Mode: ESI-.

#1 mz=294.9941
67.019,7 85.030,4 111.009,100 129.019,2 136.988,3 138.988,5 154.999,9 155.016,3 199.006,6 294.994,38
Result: No confident formula. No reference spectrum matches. It comes off at 66 s. Energy setting: 40.

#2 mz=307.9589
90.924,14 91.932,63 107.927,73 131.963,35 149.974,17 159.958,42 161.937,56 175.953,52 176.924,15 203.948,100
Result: Likely inorganic or metal-containing ion. It comes off at 66 s. Energy setting: 40.

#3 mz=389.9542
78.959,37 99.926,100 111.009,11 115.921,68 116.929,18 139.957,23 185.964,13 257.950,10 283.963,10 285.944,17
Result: Likely inorganic or metal-containing ion. It comes off at 69 s. Energy setting: 40.

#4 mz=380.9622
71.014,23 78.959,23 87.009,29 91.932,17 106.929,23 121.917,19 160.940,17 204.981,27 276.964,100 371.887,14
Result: Likely inorganic or metal-containing ion. It comes off at 68 s. Energy setting: 40.

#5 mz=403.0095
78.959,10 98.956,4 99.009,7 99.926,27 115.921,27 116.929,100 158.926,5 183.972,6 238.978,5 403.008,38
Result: Likely inorganic or metal-containing ion. It comes off at 66 s. Energy setting: 40.

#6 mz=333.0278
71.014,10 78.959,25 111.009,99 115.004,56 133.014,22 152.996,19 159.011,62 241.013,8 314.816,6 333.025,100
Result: No confident formula. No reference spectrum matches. It comes off at 69 s. Energy setting: 40.

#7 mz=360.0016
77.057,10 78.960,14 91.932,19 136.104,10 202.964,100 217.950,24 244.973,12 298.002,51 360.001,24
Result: Likely inorganic or metal-containing ion. It comes off at 67 s. Energy setting: 40.

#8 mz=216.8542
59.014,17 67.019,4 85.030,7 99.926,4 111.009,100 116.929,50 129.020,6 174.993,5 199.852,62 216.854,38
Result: Likely inorganic or metal-containing ion. A better scan would help confirm this. It comes off at 65 s. Energy setting: 40.

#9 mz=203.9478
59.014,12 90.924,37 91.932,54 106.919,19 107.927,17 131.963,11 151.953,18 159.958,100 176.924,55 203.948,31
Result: Likely inorganic or metal-containing ion. It comes off at 65 s. Energy setting: 40.

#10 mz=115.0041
71.014,100 [C3H3O2- (CO2 lost)] 71.051,2 72.017,13 73.013,3 97.932,4 99.927,4 115.004,9 [precursor]
Result: C4H3O4-; most likely C4H4O4 as [M-H]-. No structure assigned. A better scan would help confirm this. It comes off at 70 s. Energy setting: 40.
Ranked candidates for C4H4O4 [M-H]-: Fumaric acid, O=C(O)C=CC(=O)O, p=0.29; 3-hydroxy-4-oxobut-2-enoic acid, O=CC(O)=CC(=O)O, p=0.06; 2-oxooxetane-3-carboxylic acid, O=C(O)C1COC1=O, p=0.03; not listed, p=0.62

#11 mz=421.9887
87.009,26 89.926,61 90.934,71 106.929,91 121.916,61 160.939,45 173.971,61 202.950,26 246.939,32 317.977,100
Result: Likely inorganic or metal-containing ion. It comes off at 68 s. Energy setting: 40.

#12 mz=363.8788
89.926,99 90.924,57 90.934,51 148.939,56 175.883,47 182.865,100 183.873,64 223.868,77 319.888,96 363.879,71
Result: Likely inorganic or metal-containing ion. It comes off at 66 s. Energy setting: 40.

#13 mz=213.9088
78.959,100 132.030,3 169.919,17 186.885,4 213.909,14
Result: Likely inorganic or metal-containing ion. It comes off at 70 s. Energy setting: 40.

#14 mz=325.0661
100.041,8 [C4H6NO2-] 101.071,8 168.029,100 [C5H7NNaO4-] 178.047,10 196.023,18 [C6H7NNaO5-] 302.292,14 321.990,9 325.065,42 [precursor]
Result: Likely spaglumic acid, CC(=O)NC(CC(=O)O)C(=O)NC(CCC(=O)O)C(=O)O or a close isomer (C11H16N2O8, [M+Na-2H]-). Likely class: Carboxylic acids and derivatives. This ion alone may not settle the call. It comes off at 65 s. Energy setting: 40.

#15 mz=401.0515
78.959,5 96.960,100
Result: Likely inorganic or metal-containing ion. It comes off at 68 s. Energy setting: 40.

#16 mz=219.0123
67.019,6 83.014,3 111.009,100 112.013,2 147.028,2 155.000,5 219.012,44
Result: Tentative formulas, best first: C11H7O3S- (score 0.48, explains 62%). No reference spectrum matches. It comes off at 68 s. Energy setting: 40.

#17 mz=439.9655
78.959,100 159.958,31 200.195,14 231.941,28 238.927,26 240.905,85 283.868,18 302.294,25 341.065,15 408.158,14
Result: Likely inorganic or metal-containing ion. It comes off at 67 s. Energy setting: 40.

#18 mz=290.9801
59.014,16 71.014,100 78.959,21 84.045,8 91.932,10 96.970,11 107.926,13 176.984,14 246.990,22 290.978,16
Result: Losses from the precursor: CO2 to 246.990. Tentative formulas, best first: C4H9N2O9P2- (score 0.11, explains 73%). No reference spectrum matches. It comes off at 69 s. Energy setting: 40.

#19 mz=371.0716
58.030,13 [C2H4NO-] 59.014,10 [C2H3O2-] 78.959,8 88.041,47 [C3H6NO2-] 96.970,10 114.020,13 [C4H4NO3-] 115.004,7 [C4H3O4-] 130.052,13 [C5H8NO3-] 132.031,8 [C4H6NO4-] 174.041,100 [C6H8NO5-]
Result: Likely spaglumic acid, CC(=O)NC(CC(=O)O)C(=O)NC(CCC(=O)O)C(=O)O or a close isomer (C11H16N2O8, [M-H+HCOONa]-). Likely class: Carboxylic acids and derivatives. This ion alone may not settle the call. It comes off at 70 s. Energy setting: 40.

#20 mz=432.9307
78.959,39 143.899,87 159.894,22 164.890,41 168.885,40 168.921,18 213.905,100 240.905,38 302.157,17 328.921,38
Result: Likely inorganic or metal-containing ion. It comes off at 67 s. Energy setting: 40.

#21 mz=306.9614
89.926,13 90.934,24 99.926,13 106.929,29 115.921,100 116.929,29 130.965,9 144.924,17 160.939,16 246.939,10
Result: Likely inorganic or metal-containing ion. It comes off at 68 s. Energy setting: 40.

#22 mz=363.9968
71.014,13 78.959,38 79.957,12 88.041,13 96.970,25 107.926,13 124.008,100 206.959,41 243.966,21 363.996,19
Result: Likely inorganic or metal-containing ion. It comes off at 70 s. Energy setting: 40.

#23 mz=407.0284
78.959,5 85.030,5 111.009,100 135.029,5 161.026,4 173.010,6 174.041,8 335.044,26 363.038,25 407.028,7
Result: Likely inorganic or metal-containing ion. A better scan would help confirm this. It comes off at 69 s. Energy setting: 40.

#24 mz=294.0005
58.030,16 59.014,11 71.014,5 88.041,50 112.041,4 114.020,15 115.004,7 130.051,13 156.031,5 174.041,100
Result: No confident formula. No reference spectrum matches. It comes off at 70 s. Energy setting: 40.

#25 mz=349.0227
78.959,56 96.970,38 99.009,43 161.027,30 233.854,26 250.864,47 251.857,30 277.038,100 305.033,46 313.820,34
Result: Likely inorganic or metal-containing ion. A better scan would help confirm this. It comes off at 69 s. Energy setting: 40.

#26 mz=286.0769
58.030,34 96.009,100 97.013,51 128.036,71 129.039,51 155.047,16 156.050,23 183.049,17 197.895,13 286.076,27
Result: C11H13N2O7-; most likely C11H14N2O7 as [M-H]-. No structure assigned. Likely class: Carboxylic acids and derivatives. The selected precursor is its M+1 isotope peak. It comes off at 66 s. Energy setting: 40.

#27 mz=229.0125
78.959,100 [O3P-] 96.970,52 [H2O4P-] 113.036,3 138.981,12 [C2H4O5P- (C3H6O3 lost)] 211.002,13 [C5H8O7P- (H2O lost)] 229.010,6
Result: [M-H]- of C5H11O8P; best candidate, uncertain: Ribose-5-phosphate, O=CC(O)C(O)C(O)COP(=O)(O)O. It comes off at 70 s. Energy setting: 40.
Ranked candidates for C5H11O8P [M-H]-: Ribose-5-phosphate, O=CC(O)C(O)C(O)COP(=O)(O)O, p=0.58; Ribose 5-phosphate, O=P(O)(O)OCC1OC(O)C(O)C1O, p=0.08; not listed, p=0.34

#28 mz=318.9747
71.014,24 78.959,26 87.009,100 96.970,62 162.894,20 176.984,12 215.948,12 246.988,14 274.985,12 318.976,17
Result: Likely inorganic or metal-containing ion. It comes off at 67 s. Energy setting: 40.

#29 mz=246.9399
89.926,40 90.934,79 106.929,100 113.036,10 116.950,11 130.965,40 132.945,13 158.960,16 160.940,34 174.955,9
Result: Likely inorganic or metal-containing ion. It comes off at 66 s. Energy setting: 40.

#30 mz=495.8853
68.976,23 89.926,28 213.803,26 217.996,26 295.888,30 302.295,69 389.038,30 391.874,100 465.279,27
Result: Likely inorganic or metal-containing ion. A better scan would help confirm this. It comes off at 67 s. Energy setting: 40.

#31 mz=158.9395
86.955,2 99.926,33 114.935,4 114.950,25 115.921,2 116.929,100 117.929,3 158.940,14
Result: Likely inorganic or metal-containing ion. It comes off at 65 s. Energy setting: 40.

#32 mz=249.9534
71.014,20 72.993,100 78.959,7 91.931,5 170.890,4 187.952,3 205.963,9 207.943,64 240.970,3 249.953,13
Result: Losses from the precursor: C2H2O to 207.943. No confident formula. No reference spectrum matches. It comes off at 68 s. Energy setting: 40.

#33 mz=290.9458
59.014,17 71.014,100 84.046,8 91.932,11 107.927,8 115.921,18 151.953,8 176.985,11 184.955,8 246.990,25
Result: No confident formula. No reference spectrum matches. It comes off at 67 s. Energy setting: 40.

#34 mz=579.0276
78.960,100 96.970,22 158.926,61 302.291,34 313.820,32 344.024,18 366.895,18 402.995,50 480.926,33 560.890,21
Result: [M-H]- of C15H22N2O18P2; a weak lead is Uridine 5'-diphosphoglucuronic acid, O=C(O)C1OC(OP(=O)(O)OP(=O)(O)OCC2OC(n3ccc(=O)[nH]c3=O)C(O)C2O)C(O)C(O)C1O or something close to it. The spectrum may be mixed. It comes off at 69 s. Energy setting: 40.

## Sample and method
Source: Mus musculus
Acquired on: Thermo Q Exactive HF hybrid Orbitrap
Material: anterior cingulate cortex
Genotype: Shank3b knockout
Run details: chromatography: Reversed phase; Thermo Hypersil GOLD aQ (100 x 2.1mm,1.9um); sample source: Anterior Cingulate Cortex; treatment: KO
Data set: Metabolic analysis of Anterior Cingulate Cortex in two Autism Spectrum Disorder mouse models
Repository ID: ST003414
